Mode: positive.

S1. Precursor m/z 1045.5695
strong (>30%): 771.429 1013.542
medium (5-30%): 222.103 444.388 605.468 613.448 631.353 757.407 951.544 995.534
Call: Ion formula probably C54H86NaO18+. Confidence 0.67. Elutes at 1126 s.
Annotated peaks: 605.468 = C42H62NaO+ | 631.353 = C28H55O15+ | 1013.542 = C53H82NaO17+ loss of CH4O

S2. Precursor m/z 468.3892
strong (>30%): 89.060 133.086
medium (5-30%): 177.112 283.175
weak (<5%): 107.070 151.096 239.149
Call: C24H54NO7+; most likely C24H50O7 as [M+NH4]+. No structure assigned. Likely class: Organooxygen compounds. Confidence 0.83. Elutes at 1150 s.
Annotated peaks: 107.070 = C4H11O3+ | 151.096 = C6H15O4+ | 239.149 = C10H23O6+ | 283.175 = C12H27O7+
Possible structures for C24H50O7 [M+NH4]+ (probability): Hexaethylene glycol monododecyl ether, CCCCCCCCCCCCOCCOCCOCCOCCOCCOCCO (0.38) | CCCCCCCCCCC(C)OCCOCCOCCOCCOCCOCCO (in silico) (0.05) | other (0.57)

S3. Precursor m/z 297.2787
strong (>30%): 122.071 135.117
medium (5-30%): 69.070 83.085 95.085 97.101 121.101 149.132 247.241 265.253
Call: Ion formula C19H37O2+; adduct and structure open. Confidence 0.99. Elutes at 1251 s.
Annotated peaks: 69.070 = C5H9+ | 83.085 = C6H11+ | 95.085 = C7H11+ | 97.101 = C7H13+ | 121.101 = C9H13+ | 135.117 = C10H15+ | 149.132 = C11H17+ | 247.241 = C18H31+ loss of CH6O2

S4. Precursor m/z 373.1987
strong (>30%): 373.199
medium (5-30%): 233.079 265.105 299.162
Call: C20H30NaO5+; most likely C20H30O5 as [M+Na]+. No structure assigned. Confidence 0.80. Elutes at 1154 s.
Annotated peaks: 233.079 = C11H14NaO4+ | 265.105 = C12H18NaO5+ | 299.162 = C17H24NaO3+ loss of C3H6O2 | 373.199 = C20H30NaO5+ (precursor)

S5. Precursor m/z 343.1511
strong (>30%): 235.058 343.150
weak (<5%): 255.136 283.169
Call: C18H24NaO5+; most likely C18H24O5 as [M+Na]+. No structure assigned. Confidence 0.87. Elutes at 1119 s.
Annotated peaks: 235.058 = C10H12NaO5+ | 255.136 = C15H20NaO2+ loss of C3H4O3 | 343.150 = C18H24NaO5+ (precursor)

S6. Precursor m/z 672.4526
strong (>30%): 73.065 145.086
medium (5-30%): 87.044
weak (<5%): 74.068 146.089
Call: C32H66NO13+; most likely C32H62O13 as [M+NH4]+. No structure assigned. Confidence 0.88. Elutes at 1147 s.
Annotated peaks: 73.065 = C4H9O+ | 87.044 = C4H7O2+ | 145.086 = C7H13O3+

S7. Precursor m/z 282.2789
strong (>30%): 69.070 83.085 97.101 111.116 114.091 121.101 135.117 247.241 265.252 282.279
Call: Tentatively the lipid FA 18:1 amide (C18H35NO, [M+H]+). Confidence 0.51. Elutes at 1240 s.
Annotated peaks: 69.070 = C5H9+ | 83.085 = C6H11+ | 97.101 = C7H13+ | 111.116 = C8H15+ | 114.091 = C6H12NO+ | 121.101 = C9H13+ | 135.117 = C10H15+ | 247.241 = C18H31+ loss of H2O + NH3 | 265.252 = C18H33O+ loss of NH3 | 282.279 = C18H36NO+ (precursor)

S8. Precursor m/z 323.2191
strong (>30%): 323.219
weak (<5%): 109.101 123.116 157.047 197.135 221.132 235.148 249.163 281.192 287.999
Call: Low-mass fragments fit 123.116 C9H15+, 109.101 C8H13+. Elutes at 1196 s.

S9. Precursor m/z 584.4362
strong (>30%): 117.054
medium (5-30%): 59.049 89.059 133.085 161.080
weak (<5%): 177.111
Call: [M+NH4]+ of C29H58O10; a weak lead is CCCCCCCCCCCCOCCOCCOCCOCCOCCOCCOCCOCC(=O)OC or something close to it. Likely class: Carboxylic acids and derivatives. Confidence 0.62. Elutes at 1198 s.
Annotated peaks: 59.049 = C3H7O+ | 89.059 = C4H9O2+ | 117.054 = C5H9O3+ | 133.085 = C6H13O3+ | 161.080 = C7H13O4+ | 177.111 = C8H17O4+
Possible structures for C29H58O10 [M+NH4]+ (probability): CCCCCCCCCCCCOCCOCCOCCOCCOCCOCCOCCOCC(=O)OC (0.62) | other (0.38)

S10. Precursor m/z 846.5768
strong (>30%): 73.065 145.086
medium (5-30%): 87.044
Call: Low-mass fragments fit 145.086 C7H13O3+, 87.044 C4H7O2+, 73.065 C4H9O+. Elutes at 1217 s.

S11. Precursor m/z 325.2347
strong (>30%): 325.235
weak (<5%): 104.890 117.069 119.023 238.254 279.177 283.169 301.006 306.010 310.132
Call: Ion formula probably C17H34NaO4+. This scan alone may not settle the call. Elutes at 1225 s.

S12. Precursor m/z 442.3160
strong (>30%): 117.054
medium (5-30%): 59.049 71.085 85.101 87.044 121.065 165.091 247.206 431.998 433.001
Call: [M+NH4]+ of C24H40O6; a weak lead is CCCCCCCCCc1ccc(OCCOCCOCCOCC(=O)OC)cc1 or something close to it. Likely class: Phenol ethers. Confidence 0.52. Elutes at 1224 s.
Annotated peaks: 59.049 = C3H7O+ | 71.085 = C5H11+ | 85.101 = C6H13+ | 87.044 = C4H7O2+ | 117.054 = C5H9O3+ | 121.065 = C8H9O+ | 165.091 = C10H13O2+ | 247.206 = C17H27O+
Possible structures for C24H40O6 [M+NH4]+ (probability): CCCCCCCCCc1ccc(OCCOCCOCCOCC(=O)OC)cc1 (0.43) | CCCCCCC(C)(C)c1ccc(OCCOCCOCCOCC(=O)OC)cc1 (in silico) (0.04) | other (0.53)

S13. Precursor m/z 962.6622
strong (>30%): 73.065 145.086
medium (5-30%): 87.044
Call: Low-mass fragments fit 145.086 C7H13O3+, 87.044 C4H7O2+, 73.065 C4H9O+. Elutes at 1250 s.

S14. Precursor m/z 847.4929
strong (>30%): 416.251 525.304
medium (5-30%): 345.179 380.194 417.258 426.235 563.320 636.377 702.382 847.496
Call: C44H68N6NaO9+; most likely C44H68N6O9 as [M+Na]+. No structure assigned. Confidence 0.80. Elutes at 1178 s.
Annotated peaks: 380.194 = C20H27N3NaO3+ | 416.251 = C21H35N3NaO4+ | 636.377 = C38H51N3NaO4+ | 702.382 = C37H53N5NaO7+ | 847.496 = C44H68N6NaO9+ (precursor)

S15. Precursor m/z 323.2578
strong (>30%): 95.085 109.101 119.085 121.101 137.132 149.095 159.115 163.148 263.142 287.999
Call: Ion formula C20H35O3+; adduct and structure open. Confidence 0.91. Elutes at 1187 s.
Annotated peaks: 95.085 = C7H11+ | 109.101 = C8H13+ | 119.085 = C9H11+ | 121.101 = C9H13+ | 137.132 = C10H17+ | 149.095 = C10H13O+ | 163.148 = C12H19+
Possible structures for C20H34O3 [M+H]+ (probability): Cyclooctatin, CC(C)C1CCC2(C)CC3C(CO)CC(O)C3C(C)(O)CC=C12 (0.09) | CC1(C)CC(O)CC2(C)C1C(O)CC13CC(CCC12)C(C)(O)C3 (0.04) | CC1=CCCC2(C)OC2C(O)CC(C)(O)C=CC(C(C)C)CC1 (0.03) | other (0.84)

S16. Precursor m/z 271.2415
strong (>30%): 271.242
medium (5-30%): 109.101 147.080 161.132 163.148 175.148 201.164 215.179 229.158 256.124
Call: Ion formula C20H31+; adduct and structure open. Confidence 0.98. Elutes at 1234 s.
Annotated peaks: 109.101 = C8H13+ | 161.132 = C12H17+ | 163.148 = C12H19+ | 175.148 = C13H19+ loss of C7H12 | 201.164 = C15H21+ loss of C5H10 | 215.179 = C16H23+ loss of C4H8 | 271.242 = C20H31+ (precursor)

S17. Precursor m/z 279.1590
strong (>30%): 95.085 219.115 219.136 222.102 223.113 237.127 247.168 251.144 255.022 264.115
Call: Ion formula C16H23O4+; adduct and structure open. This scan alone may not settle the call. Elutes at 1156 s.

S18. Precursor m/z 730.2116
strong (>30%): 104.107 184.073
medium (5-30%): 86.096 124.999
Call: Low-mass fragments fit 104.107 C5H14NO+, 86.096 C5H12N+. Elutes at 1100 s.

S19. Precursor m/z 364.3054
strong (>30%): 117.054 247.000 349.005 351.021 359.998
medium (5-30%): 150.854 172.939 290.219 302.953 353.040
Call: Ion formula probably C19H42NO5+. This scan alone may not settle the call. Elutes at 1222 s.

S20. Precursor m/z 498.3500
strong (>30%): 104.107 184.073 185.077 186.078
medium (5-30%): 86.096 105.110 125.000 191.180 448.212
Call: Low-mass fragments fit 104.107 C5H14NO+, 86.096 C5H12N+. Elutes at 1095 s.

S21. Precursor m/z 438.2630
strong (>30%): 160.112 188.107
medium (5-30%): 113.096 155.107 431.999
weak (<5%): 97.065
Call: Ion formula probably C27H36NO4+. Confidence 0.66. Elutes at 1141 s.
Annotated peaks: 97.065 = C6H9O+ | 113.096 = C7H13O+ | 155.107 = C9H15O2+ | 160.112 = C11H14N+ | 188.107 = C12H14NO+

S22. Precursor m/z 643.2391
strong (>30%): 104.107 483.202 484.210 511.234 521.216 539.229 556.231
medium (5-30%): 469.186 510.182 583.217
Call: C34H35N4O9+; most likely C34H34N4O9 as [M+H]+. No structure assigned. Confidence 0.80. Elutes at 1124 s.
Annotated peaks: 104.107 = C5H14NO+ | 510.182 = C33H24N3O3+ | 511.234 = C30H31N4O4+ | 556.231 = C33H34NO7+ loss of CHN3O2 | 583.217 = C32H31N4O7+ loss of C2H4O2

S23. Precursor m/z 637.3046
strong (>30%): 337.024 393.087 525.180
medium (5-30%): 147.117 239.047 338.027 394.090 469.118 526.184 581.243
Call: C33H51O8P2+; most likely C33H50O8P2 as [M+H]+. No structure assigned. Confidence 0.80. Elutes at 1253 s.
Annotated peaks: 147.117 = C11H15+ | 239.047 = C11H12O4P+ | 337.024 = C11H15O8P2+ | 393.087 = C15H23O8P2+ | 469.118 = C21H27O8P2+ | 525.180 = C25H35O8P2+ | 581.243 = C29H43O8P2+ loss of C4H8
Possible structures for C33H50O8P2 [M+H]+ (probability): CC(C)(C)c1ccc(OP2(=O)OCC3(CO2)COP(=O)(Oc2ccc(C(C)(C)C)cc2C(C)(C)C)OC3)c(C(C)(C)C)c1 (0.48) | other (0.52)

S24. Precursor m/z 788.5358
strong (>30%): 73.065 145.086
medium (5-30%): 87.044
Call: Low-mass fragments fit 145.086 C7H13O3+, 87.044 C4H7O2+, 73.065 C4H9O+. Elutes at 1195 s.

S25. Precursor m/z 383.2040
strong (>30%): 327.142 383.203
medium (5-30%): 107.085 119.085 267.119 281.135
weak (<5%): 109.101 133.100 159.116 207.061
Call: Likely Tributyl citrate, CCCCOC(=O)CC(O)(CC(=O)OCCCC)C(=O)OCCCC (C18H32O7, [M+Na]+). Likely class: Carboxylic acids and derivatives. Confidence 0.85. Elutes at 1153 s.
Annotated peaks: 107.085 = C8H11+ | 109.101 = C8H13+ | 119.085 = C9H11+ | 133.100 = C10H13+ | 159.116 = C12H15+ | 267.119 = C12H20NaO5+ | 281.135 = C13H22NaO5+ | 327.142 = C14H24NaO7+ loss of C4H8 | 383.203 = C18H32NaO7+ (precursor)
Possible structures for C18H32O7 [M+Na]+ (probability): Tributyl citrate, CCCCOC(=O)CC(O)(CC(=O)OCCCC)C(=O)OCCCC (0.85) | tris(2-methylpropyl) 2-hydroxypropane-1,2,3-tricarboxylate, CC(C)COC(=O)CC(O)(CC(=O)OCC(C)C)C(=O)OCC(C)C (0.06) | other (0.09)

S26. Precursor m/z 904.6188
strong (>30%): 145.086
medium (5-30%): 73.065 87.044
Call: Low-mass fragments fit 145.086 C7H13O3+, 87.044 C4H7O2+, 73.065 C4H9O+. Elutes at 1236 s.

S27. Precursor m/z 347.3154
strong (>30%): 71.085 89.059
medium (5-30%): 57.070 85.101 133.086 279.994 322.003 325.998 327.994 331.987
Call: [M+H]+ of C20H42O4; a weak lead is 2-[2-(2-tetradecoxyethoxy)ethoxy]ethanol, CCCCCCCCCCCCCCOCCOCCOCCO or something close to it. Likely class: Organooxygen compounds. Confidence 0.52. Elutes at 1257 s.
Annotated peaks: 57.070 = C4H9+ | 71.085 = C5H11+ | 85.101 = C6H13+
Possible structures for C20H42O4 [M+H]+ (probability): 2-[2-(2-tetradecoxyethoxy)ethoxy]ethanol, CCCCCCCCCCCCCCOCCOCCOCCO (0.42) | other (0.58)

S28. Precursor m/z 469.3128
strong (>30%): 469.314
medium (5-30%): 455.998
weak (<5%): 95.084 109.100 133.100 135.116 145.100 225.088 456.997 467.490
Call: Ion formula probably C24H46NaO7+. This ion alone may not settle the call. Elutes at 1247 s.

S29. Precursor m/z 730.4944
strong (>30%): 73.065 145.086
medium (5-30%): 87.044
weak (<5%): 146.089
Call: Ion formula probably C35H72NO14+. Confidence 0.50. Elutes at 1173 s.
Annotated peaks: 73.065 = C4H9O+ | 87.044 = C4H7O2+ | 145.086 = C7H13O3+

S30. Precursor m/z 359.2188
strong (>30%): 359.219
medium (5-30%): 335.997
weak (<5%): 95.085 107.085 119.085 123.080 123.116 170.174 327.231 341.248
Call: Ion formula probably C20H32NaO4+. Confidence 0.73. Elutes at 1232 s.
Annotated peaks: 95.085 = C7H11+ | 107.085 = C8H11+ | 119.085 = C9H11+ | 123.080 = C8H11O+ | 123.116 = C9H15+ | 359.219 = C20H32NaO4+ (precursor)

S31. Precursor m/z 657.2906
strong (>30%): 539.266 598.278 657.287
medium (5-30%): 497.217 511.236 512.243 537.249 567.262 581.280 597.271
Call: C36H41N4O8+; most likely C36H40N4O8 as [M+H]+. No structure assigned. Confidence 0.72. Elutes at 1127 s.
Annotated peaks: 511.236 = C35H31N2O2+ | 512.243 = C32H34NO5+ | 567.262 = C35H37NO6+• | 597.271 = C34H37N4O6+ loss of C2H4O2 | 657.287 = C36H41N4O8+ (precursor)
Possible structures for C36H40N4O8 [M+H]+ (probability): Cc1c2[nH]c(c1CCC(=O)O)C=c1[nH]c(c(CCC(=O)O)c1C)=Cc1[nH]c(c(CCC(=O)O)c1C)C=c1[nH]c(c(CCC(=O)O)c1C)=C2 (0.06) | Cc1c2[nH]c(c1CCC(=O)O)C=c1[nH]c(c(CCC(=O)O)c1C)=Cc1[nH]c(c(C)c1CCC(=O)O)C=c1[nH]c(c(CCC(=O)O)c1C)=C2 (0.04) | other (0.90)

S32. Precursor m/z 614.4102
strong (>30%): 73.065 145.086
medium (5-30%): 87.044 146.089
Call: C29H60NO12+; most likely C29H56O12 as [M+NH4]+. No structure assigned. Confidence 0.78. Elutes at 1116 s.
Annotated peaks: 73.065 = C4H9O+ | 87.044 = C4H7O2+ | 145.086 = C7H13O3+

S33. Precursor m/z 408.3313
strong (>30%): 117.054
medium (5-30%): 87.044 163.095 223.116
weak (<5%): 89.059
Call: Ion formula probably C21H46NO6+. Confidence 0.52. Elutes at 1219 s.
Annotated peaks: 87.044 = C4H7O2+ | 117.054 = C5H9O3+ | 163.095 = C7H15O4+ | 223.116 = C9H19O6+
Possible structures for C21H42O6 [M+NH4]+ (probability): 3-[2-[2-(2-dodecoxyethoxy)ethoxy]ethoxy]propanoic acid, CCCCCCCCCCCCOCCOCCOCCOCCC(=O)O (0.16) | other (0.84)

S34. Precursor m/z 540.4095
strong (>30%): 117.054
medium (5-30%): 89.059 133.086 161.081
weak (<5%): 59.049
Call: Likely CCCCCCCCCCCCOCCOCCOCCOCCOCCOCCOCC(=O)OC or a close isomer (C27H54O9, [M+NH4]+). Likely class: Carboxylic acids and derivatives. Confidence 0.76. Elutes at 1204 s.
Annotated peaks: 59.049 = C3H7O+ | 89.059 = C4H9O2+ | 117.054 = C5H9O3+ | 133.086 = C6H13O3+ | 161.081 = C7H13O4+
Possible structures for C27H54O9 [M+NH4]+ (probability): CCCCCCCCCCCCOCCOCCOCCOCCOCCOCCOCC(=O)OC (0.76) | other (0.24)

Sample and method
Source given for the study: environmental samples
Instrument: Q Exactive
Study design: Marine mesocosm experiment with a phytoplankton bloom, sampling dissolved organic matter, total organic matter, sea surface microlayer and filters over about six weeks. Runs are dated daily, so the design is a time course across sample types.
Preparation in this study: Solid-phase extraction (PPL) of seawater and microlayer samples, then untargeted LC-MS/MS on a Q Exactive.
This injection: material: dissolved organic matter; extract: solid-phase extraction (PPL); setting: seaspray mesocosm
Data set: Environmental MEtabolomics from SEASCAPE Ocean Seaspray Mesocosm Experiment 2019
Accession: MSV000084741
